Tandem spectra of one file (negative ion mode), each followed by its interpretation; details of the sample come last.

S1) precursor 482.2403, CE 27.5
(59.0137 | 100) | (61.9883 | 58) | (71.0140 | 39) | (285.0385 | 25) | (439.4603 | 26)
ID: By mass alone: 71.0140 C3H3O2-, 59.0137 C2H3O2-.

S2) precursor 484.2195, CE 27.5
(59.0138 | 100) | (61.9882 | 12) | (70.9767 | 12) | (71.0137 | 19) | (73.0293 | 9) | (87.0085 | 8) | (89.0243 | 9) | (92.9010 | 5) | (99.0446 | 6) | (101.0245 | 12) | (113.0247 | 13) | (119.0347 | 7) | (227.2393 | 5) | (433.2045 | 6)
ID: Best ion formula, uncertain: C23H34NO10-. (p = 0.81).
Peaks:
119.0347 = C4H7O4-
113.0247 = C5H5O3-
101.0245 = C4H5O3-
99.0446 = C5H7O2-
89.0243 = C3H5O3-
87.0085 = C3H3O3-
73.0293 = C3H5O2-
71.0137 = C3H3O2-
59.0138 = C2H3O2-

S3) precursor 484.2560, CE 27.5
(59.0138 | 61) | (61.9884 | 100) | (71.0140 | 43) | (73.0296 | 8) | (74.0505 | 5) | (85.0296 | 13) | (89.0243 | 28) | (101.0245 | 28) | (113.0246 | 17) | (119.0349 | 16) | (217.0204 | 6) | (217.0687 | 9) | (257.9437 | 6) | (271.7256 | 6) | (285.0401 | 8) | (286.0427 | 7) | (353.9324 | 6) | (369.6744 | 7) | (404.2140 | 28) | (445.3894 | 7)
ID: Best ion formula, uncertain: C24H38NO9-. (p = 0.70).
Peaks:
119.0349 = C4H7O4-
113.0246 = C5H5O3-
101.0245 = C4H5O3-
89.0243 = C3H5O3-
85.0296 = C4H5O2-
73.0296 = C3H5O2-
71.0140 = C3H3O2-
59.0138 = C2H3O2-

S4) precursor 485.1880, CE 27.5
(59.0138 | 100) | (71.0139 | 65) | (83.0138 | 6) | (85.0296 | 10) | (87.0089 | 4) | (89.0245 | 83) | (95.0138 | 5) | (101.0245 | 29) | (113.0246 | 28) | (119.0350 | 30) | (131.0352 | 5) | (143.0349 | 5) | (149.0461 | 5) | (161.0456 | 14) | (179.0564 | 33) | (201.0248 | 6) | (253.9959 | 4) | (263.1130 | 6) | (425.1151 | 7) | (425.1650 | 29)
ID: C19H33O14-; most likely C17H30O12 as [M+CH3COO]-. No structure assigned. (p = 0.86).
Peaks:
201.0248 = C4H9O9-
179.0564 = C6H11O6-
161.0456 = C6H9O5-
149.0461 = C5H9O5-
143.0349 = C6H7O4-
131.0352 = C5H7O4-
119.0350 = C4H7O4-
113.0246 = C5H5O3-
101.0245 = C4H5O3-
95.0138 = C5H3O2-
89.0245 = C3H5O3-
87.0089 = C3H3O3-
85.0296 = C4H5O2-
83.0138 = C4H3O2-
71.0139 = C3H3O2-
59.0138 = C2H3O2-

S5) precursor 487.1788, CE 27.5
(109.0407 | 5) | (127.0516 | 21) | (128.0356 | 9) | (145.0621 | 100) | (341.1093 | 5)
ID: Tentative formulas, best first: C17H31N2O14-, score 0.57. If C17H31N2O14-: fragment formulas: 341.1093 C12H21O11-, 145.0621 C5H9N2O3-, 128.0356 C5H6NO3-, 127.0516 C5H7N2O2-, 109.0407 C5H5N2O-.

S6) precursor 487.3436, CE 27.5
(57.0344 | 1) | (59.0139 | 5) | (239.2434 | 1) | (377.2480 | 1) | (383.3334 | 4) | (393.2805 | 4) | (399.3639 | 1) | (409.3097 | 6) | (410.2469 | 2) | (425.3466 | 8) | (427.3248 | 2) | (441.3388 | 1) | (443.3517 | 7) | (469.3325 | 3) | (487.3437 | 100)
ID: Ion formula C30H47O5-; adduct and structure open.

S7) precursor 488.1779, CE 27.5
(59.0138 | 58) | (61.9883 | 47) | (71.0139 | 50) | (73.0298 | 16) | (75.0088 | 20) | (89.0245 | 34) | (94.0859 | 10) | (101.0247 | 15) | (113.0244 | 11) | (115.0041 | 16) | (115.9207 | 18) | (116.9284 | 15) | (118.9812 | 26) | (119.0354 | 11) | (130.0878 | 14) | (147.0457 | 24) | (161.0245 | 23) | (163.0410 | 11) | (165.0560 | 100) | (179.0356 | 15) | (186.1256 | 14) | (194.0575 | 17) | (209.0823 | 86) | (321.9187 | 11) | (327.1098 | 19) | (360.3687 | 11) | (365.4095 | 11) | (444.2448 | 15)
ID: By mass alone: 130.0878 C6H12NO2-, 119.0354 C4H7O4-, 115.0041 C4H3O4-, 113.0244 C5H5O3-, 101.0247 C4H5O3-, 89.0245 C3H5O3-, 75.0088 C2H3O3-, 73.0298 C3H5O2-, 71.0139 C3H3O2-, 59.0138 C2H3O2-.

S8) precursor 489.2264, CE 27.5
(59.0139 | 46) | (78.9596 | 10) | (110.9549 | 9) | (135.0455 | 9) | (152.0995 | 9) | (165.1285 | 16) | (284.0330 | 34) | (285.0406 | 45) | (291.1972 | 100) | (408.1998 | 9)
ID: By mass alone: 165.1285 C11H17O-, 59.0139 C2H3O2-.

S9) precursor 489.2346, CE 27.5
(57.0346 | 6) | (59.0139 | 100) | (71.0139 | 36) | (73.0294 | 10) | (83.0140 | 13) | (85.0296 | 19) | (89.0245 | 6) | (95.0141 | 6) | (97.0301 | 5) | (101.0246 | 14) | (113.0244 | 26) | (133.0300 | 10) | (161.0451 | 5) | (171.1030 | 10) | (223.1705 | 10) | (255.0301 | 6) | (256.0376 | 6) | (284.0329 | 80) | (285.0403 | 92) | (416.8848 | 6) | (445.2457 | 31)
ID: Best ion formula, uncertain: C23H37O11-. (p = 0.51).
Peaks:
445.2457 = C22H37O9-
223.1705 = C14H23O2-
171.1030 = C9H15O3-
161.0451 = C6H9O5-
133.0300 = C8H5O2-
113.0244 = C5H5O3-
101.0246 = C4H5O3-
97.0301 = C5H5O2-
95.0141 = C5H3O2-
89.0245 = C3H5O3-
85.0296 = C4H5O2-
83.0140 = C4H3O2-
73.0294 = C3H5O2-
71.0139 = C3H3O2-
59.0139 = C2H3O2-
57.0346 = C3H5O-

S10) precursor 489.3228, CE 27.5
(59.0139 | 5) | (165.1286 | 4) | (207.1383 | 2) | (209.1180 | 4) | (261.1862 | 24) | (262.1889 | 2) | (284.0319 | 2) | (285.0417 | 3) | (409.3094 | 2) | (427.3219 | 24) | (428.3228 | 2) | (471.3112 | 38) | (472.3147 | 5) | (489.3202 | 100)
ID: By mass alone: 165.1286 C11H17O-, 59.0139 C2H3O2-.

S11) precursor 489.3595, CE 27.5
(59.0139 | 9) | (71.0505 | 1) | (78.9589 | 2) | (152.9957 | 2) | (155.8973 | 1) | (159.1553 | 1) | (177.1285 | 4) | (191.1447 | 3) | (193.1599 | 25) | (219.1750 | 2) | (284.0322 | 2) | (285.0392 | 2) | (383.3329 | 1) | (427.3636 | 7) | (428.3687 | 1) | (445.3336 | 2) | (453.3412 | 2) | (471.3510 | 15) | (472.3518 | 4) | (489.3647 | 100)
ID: Losses from the precursor: H2O to 471.3510. By mass alone: 71.0505 C4H7O-, 59.0139 C2H3O2-.

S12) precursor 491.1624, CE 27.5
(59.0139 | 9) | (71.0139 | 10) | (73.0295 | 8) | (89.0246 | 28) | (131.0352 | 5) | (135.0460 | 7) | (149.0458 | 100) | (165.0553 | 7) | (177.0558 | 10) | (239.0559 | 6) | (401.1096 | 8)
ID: By mass alone: 149.0458 C5H9O5-, 131.0352 C5H7O4-, 89.0246 C3H5O3-, 73.0295 C3H5O2-, 71.0139 C3H3O2-, 59.0139 C2H3O2-.

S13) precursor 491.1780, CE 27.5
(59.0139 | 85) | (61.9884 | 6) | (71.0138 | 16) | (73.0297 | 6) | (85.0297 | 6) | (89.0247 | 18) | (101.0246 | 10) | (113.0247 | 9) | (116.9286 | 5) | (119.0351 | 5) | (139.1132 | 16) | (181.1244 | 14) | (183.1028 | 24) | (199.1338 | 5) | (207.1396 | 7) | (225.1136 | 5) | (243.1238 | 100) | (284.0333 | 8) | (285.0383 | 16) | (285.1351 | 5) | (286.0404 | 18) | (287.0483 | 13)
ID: C21H31O13-; most likely C21H32O13 as [M-H]-. No structure assigned. (p = 0.89).
Peaks:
285.1351 = C14H21O6-
243.1238 = C12H19O5-
225.1136 = C12H17O4-
207.1396 = C13H19O2-
199.1338 = C11H19O3-
183.1028 = C10H15O3-
181.1244 = C11H17O2-
139.1132 = C9H15O-
119.0351 = C4H7O4-
113.0247 = C5H5O3-
101.0246 = C4H5O3-
89.0247 = C3H5O3-
85.0297 = C4H5O2-
73.0297 = C3H5O2-
71.0138 = C3H3O2-
59.0139 = C2H3O2-

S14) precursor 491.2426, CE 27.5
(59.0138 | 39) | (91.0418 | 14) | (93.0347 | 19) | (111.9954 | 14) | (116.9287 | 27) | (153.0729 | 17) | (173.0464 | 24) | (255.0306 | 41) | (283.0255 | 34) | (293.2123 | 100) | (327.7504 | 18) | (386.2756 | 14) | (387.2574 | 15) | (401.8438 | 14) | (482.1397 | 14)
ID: By mass alone: 173.0464 C7H9O5-, 93.0347 C6H5O-, 59.0138 C2H3O2-. Tentative formulas, best first: C30H35O6-, score 0.12.

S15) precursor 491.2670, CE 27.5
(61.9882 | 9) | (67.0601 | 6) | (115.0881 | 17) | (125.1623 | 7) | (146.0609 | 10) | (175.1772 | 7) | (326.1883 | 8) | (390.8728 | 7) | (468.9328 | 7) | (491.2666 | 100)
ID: Best ion formula, uncertain: C28H35N4O4-. (p = 0.51).
Peaks:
491.2666 = precursor
326.1883 = C19H24N3O2-
146.0609 = C9H8NO-
115.0881 = C5H11N2O-

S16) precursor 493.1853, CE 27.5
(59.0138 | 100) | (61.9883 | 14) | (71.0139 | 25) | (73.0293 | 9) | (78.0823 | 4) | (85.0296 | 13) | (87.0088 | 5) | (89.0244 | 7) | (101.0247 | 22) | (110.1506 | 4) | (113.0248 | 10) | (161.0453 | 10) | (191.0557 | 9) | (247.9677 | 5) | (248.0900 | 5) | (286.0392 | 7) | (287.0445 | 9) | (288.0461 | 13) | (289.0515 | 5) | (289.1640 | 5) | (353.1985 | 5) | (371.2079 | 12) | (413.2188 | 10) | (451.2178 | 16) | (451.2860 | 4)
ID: Best ion formula, uncertain: C22H34ClO10-. (p = 0.66).
Peaks:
413.2188 = C21H33O8-
371.2079 = C19H31O7-
353.1985 = C19H29O6-
191.0557 = C7H11O6-
161.0453 = C6H9O5-
113.0248 = C5H5O3-
101.0247 = C4H5O3-
89.0244 = C3H5O3-
87.0088 = C3H3O3-
85.0296 = C4H5O2-
73.0293 = C3H5O2-
71.0139 = C3H3O2-
59.0138 = C2H3O2-

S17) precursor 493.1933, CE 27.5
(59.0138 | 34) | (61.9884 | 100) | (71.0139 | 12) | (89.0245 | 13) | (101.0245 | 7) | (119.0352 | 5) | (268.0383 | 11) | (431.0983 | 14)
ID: By mass alone: 101.0245 C4H5O3-, 89.0245 C3H5O3-, 71.0139 C3H3O2-, 59.0138 C2H3O2-.

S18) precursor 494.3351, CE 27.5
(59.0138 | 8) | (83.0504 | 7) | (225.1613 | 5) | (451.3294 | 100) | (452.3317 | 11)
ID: Losses from the precursor: HNCO to 451.3294. By mass alone: 83.0504 C5H7O-, 59.0138 C2H3O2-.

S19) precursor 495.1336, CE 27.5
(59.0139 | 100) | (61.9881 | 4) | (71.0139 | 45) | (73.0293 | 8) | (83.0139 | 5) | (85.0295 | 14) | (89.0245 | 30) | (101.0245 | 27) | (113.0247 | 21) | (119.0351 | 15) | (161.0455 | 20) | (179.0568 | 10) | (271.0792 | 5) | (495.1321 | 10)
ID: Best ion formula, uncertain: C23H27O10S-. (p = 0.57).
Peaks:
495.1321 = precursor
179.0568 = C6H11O6-
161.0455 = C6H9O5-
119.0351 = C4H7O4-
113.0247 = C5H5O3-
101.0245 = C4H5O3-
89.0245 = C3H5O3-
85.0295 = C4H5O2-
83.0139 = C4H3O2-
73.0293 = C3H5O2-
71.0139 = C3H3O2-
59.0139 = C2H3O2-

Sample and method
Source given for the study: Platycodon grandiflorus
MS platform: Q Exactive
Title: Reference metabolome of Platycodon grandiflorus, several tissues, redundant spectra removed
